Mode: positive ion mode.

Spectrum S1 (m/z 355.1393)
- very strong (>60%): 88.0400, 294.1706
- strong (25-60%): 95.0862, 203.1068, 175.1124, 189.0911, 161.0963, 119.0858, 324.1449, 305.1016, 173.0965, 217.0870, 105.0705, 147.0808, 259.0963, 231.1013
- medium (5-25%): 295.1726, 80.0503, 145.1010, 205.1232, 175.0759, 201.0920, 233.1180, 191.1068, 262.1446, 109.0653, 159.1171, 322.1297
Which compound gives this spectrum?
Mass differences fit C6H12O6 to 175.0759. Ion C17H23O8+, likely [M+H]+ of C17H22O8; structure open. Confidence 0.95. It comes off at 357 s.

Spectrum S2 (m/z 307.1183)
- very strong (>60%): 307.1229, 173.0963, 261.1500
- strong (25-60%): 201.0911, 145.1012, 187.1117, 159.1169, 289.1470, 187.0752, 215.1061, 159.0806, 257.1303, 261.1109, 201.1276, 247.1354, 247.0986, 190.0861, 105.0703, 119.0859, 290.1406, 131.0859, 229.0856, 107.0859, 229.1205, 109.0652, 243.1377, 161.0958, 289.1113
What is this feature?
Mass differences fit C2H4O2 to 247.0986, C6H8O6 to 131.0859. Ion C16H19O6+, likely [M+H]+ of C16H18O6; structure open. Confidence 0.85. It comes off at 360 s.

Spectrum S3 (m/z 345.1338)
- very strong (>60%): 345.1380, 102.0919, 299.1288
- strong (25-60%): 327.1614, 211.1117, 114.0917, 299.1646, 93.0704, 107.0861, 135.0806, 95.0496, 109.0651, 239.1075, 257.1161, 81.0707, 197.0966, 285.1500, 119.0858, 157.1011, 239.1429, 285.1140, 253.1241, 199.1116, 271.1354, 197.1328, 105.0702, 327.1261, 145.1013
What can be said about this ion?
Mass differences fit CH2O2 to 299.1288, C2H4O2 to 285.1140, C2H2O3 to 271.1354. Fragment formulas: 299.1288 C18H19O4+, 211.1117 C15H15O+. Best ion formula, uncertain: C19H21O6+. Confidence 0.83. It comes off at 351 s.

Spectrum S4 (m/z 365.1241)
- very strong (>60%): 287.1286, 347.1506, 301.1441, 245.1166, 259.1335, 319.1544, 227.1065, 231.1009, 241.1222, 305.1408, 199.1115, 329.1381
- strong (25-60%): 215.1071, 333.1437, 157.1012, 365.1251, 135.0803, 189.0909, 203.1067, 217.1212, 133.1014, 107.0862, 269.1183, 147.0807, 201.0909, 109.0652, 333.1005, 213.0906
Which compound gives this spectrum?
Probably not a sample metabolite as such: calcium adduct ion, CaC16H25N2O3S+. Confidence 0.61. It comes off at 356 s.

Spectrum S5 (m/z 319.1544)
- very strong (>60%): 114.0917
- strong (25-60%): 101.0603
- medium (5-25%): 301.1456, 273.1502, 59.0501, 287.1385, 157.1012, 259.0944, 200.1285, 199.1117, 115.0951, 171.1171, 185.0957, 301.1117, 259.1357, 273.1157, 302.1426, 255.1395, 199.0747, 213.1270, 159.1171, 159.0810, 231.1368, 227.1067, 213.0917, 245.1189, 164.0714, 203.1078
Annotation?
Mass differences fit H2O to 301.1456, CH2O2 to 273.1502, C6H10O5 to 157.1012. By mass alone: 171.1171 C13H15+, 159.1171 C12H15+, 157.1012 C12H13+, 101.0603 C5H9O2+, 59.0501 C3H7O+. It comes off at 338 s.

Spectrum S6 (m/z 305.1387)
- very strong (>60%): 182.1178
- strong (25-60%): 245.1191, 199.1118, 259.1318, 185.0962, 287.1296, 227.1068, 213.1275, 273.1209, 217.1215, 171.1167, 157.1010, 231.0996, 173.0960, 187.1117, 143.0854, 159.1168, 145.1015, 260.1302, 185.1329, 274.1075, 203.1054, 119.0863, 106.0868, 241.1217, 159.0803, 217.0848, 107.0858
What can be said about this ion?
Mass differences fit H2O to 287.1296, C2H4O2 to 245.1191, C5H8O4 to 173.0960, C6H10O5 to 143.0854. By mass alone: 171.1167 C13H15+, 159.1168 C12H15+, 157.1010 C12H13+, 145.1015 C11H13+, 143.0854 C11H11+, 119.0863 C9H11+, 107.0858 C8H11+, 106.0868 C4H12NO2+. It comes off at 344 s.

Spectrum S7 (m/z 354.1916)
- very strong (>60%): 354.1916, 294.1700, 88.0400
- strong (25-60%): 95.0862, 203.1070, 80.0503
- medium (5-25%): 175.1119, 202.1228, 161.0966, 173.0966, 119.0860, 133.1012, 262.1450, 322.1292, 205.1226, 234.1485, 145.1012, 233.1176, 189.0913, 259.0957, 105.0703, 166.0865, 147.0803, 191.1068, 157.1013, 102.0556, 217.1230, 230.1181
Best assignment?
Mass differences fit C2H4O2 to 294.1700. Ion C18H28NO6+, likely [M+H]+ of C18H27NO6; structure open. Confidence 0.86. It comes off at 355 s.

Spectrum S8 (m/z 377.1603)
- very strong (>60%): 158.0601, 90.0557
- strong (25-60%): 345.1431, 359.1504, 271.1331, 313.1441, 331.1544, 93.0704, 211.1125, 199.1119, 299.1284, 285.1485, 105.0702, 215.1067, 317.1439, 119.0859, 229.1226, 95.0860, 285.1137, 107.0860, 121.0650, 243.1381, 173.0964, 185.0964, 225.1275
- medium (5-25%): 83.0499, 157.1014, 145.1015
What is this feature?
Mass differences fit H2O to 359.1504, CH2O2 to 331.1544, CH2O2 + H2O to 313.1441, C6H10O5 to 215.1067. By mass alone: 157.1014 C12H13+, 119.0859 C9H11+, 107.0860 C8H11+, 105.0702 C8H9+, 95.0860 C7H11+, 93.0704 C7H9+, 90.0557 C3H8NO2+, 83.0499 C5H7O+. It comes off at 357 s.

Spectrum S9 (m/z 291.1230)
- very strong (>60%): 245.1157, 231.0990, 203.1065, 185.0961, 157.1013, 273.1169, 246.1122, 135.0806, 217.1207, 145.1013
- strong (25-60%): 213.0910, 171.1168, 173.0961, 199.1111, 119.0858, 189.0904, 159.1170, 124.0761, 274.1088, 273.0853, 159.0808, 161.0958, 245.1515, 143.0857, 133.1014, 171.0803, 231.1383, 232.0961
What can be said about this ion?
Mass differences fit C5H8O4 to 159.0808. Ion C16H19O5+, likely [M+H]+ of C16H18O5; structure open. A better scan would help confirm this. Confidence 0.78. It comes off at 325 s.

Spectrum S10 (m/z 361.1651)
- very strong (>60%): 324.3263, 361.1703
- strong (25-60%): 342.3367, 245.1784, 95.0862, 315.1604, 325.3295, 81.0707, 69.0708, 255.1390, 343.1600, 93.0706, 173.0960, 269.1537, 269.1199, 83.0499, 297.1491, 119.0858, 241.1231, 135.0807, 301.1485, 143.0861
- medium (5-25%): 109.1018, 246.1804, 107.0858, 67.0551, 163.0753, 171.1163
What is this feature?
Mass differences fit CH2O2 to 315.1604, CH2O2 + H2O to 297.1491. Fragments: 315.1604 C19H23O4+, 95.0862 C7H11+, 81.0707 C6H9+, 69.0708 C5H9+. Ion C20H25O6+, likely [M+H]+ of C20H24O6; structure open. Confidence 0.81. It comes off at 355 s.
Ranked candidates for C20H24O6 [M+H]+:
Triptolide, CC(C)C12OC1C1OC13C1(C)CCC4=C(COC4=O)C1CC1OC13C2O, p=6%
CC(C)C12OC1C13OC1CC1C4=C(CCC1(C)C31OC1C2O)C(=O)OC4, p=5%
not listed, p=89%

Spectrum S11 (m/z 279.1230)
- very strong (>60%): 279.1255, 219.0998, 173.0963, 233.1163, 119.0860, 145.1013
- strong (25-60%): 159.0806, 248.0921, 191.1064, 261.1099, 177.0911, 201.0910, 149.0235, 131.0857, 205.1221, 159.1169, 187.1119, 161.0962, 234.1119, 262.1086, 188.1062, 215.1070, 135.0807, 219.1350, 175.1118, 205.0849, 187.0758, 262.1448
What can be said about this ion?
Mass differences fit CH2O2 + H2O to 215.1070, C2H2O3 to 205.1221. Ion C15H19O5+, likely [M+H]+ of C15H18O5; structure open. Confidence 0.90. It comes off at 352 s.

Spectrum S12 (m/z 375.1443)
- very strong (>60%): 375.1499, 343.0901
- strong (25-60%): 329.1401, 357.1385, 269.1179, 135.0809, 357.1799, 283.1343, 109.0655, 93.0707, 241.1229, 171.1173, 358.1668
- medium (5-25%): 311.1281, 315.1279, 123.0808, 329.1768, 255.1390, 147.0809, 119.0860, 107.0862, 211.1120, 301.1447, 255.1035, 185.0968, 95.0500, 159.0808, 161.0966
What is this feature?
Mass differences fit CH2O2 to 329.1401, CH2O2 + H2O to 311.1281, C2H2O3 to 301.1447. Ion C20H23O7+, likely [M+H]+ of C20H22O7; structure open. Confidence 0.95. It comes off at 325 s.

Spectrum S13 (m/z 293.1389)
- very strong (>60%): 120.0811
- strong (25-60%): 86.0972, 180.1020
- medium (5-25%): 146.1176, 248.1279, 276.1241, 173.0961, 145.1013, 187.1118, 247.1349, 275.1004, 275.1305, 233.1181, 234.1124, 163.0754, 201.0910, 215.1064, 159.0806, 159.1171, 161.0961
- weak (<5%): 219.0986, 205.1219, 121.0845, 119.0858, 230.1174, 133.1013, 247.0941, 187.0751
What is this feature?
By mass alone: 159.1171 C12H15+, 145.1013 C11H13+, 120.0811 C8H10N+, 86.0972 C5H12N+. Often a marker: 120.0811 (phenylalanine immonium), 86.0972 (leucine or isoleucine immonium); isomers are possible. It comes off at 324 s.

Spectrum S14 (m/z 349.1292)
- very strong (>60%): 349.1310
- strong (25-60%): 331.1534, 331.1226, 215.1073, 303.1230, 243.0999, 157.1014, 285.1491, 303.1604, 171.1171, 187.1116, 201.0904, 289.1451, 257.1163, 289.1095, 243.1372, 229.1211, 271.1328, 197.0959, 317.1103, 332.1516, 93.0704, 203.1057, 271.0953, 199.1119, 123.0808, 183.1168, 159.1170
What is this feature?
Mass differences fit C2H4O2 to 289.1095. Ion C18H21O7+, likely [M+H]+ of C18H20O7; structure open. Confidence 0.71. It comes off at 353 s.

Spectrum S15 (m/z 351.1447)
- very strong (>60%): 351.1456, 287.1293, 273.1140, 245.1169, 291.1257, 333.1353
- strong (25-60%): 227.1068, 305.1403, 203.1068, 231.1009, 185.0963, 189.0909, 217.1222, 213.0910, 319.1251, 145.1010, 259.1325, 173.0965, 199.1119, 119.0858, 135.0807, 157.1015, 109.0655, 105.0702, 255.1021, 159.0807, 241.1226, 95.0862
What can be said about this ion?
Mass differences fit H2O to 333.1353, CH2O2 to 305.1403, C2H4O2 to 291.1257, CH2O2 + H2O to 287.1293. Ion C18H23O7+, likely [M+H]+ of C18H22O7; structure open. A better scan would help confirm this. Confidence 0.85. It comes off at 354 s.

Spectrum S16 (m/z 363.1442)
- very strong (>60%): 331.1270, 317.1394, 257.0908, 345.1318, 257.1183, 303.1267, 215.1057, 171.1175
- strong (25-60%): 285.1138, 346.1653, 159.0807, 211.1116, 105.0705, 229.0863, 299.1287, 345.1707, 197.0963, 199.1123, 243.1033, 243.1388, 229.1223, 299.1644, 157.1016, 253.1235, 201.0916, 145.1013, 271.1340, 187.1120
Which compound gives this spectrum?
Mass differences fit CH2O2 to 317.1394, CH2O2 + H2O to 299.1287, C6H10O5 to 201.0916, C6H8O6 to 187.1120. Ion C19H23O7+, likely [M+H]+ of C19H22O7; structure open. Confidence 0.92. It comes off at 334 s.
Ranked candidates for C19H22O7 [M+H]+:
Nagilactone C, CC(C)c1oc(=O)cc2c1C(O)C1OC(=O)C3(C)C(O)C4OC4C2(C)C13, p=13%
not listed, p=87%

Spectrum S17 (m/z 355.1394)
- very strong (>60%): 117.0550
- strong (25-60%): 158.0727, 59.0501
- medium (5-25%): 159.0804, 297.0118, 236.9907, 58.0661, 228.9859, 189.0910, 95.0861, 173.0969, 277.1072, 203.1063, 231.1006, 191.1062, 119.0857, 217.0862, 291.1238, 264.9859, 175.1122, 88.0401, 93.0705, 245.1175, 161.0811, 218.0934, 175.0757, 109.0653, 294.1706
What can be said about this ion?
Ion C17H23O8+, likely [M+H]+ of C17H22O8; structure open. A better scan would help confirm this. Confidence 0.88. It comes off at 332 s.

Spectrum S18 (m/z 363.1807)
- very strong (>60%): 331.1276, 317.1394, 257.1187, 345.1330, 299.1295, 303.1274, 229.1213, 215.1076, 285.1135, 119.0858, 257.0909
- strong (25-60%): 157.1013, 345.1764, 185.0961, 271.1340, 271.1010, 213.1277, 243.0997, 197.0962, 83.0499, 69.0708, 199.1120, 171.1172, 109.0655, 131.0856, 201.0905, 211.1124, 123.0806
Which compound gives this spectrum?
Mass differences fit C2H6O to 317.1394. Ion C20H27O6+, likely [M+H]+ of C20H26O6; structure open. Confidence 0.95. It comes off at 350 s.

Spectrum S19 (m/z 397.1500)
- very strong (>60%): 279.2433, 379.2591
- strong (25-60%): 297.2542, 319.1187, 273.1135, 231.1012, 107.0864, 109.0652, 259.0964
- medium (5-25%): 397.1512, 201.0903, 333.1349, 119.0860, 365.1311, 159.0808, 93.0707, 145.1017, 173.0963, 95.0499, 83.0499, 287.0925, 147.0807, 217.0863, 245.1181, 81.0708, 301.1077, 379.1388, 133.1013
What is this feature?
Probably not a sample metabolite as such: calcium adduct ion, CaC13H29N2O9+. Confidence 0.54. It comes off at 350 s.

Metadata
Source given for the study: environmental samples
Run details: extract: PPL solid-phase extraction; method: laboratory 12; material: marine dissolved organic matter, PPL extract
Title: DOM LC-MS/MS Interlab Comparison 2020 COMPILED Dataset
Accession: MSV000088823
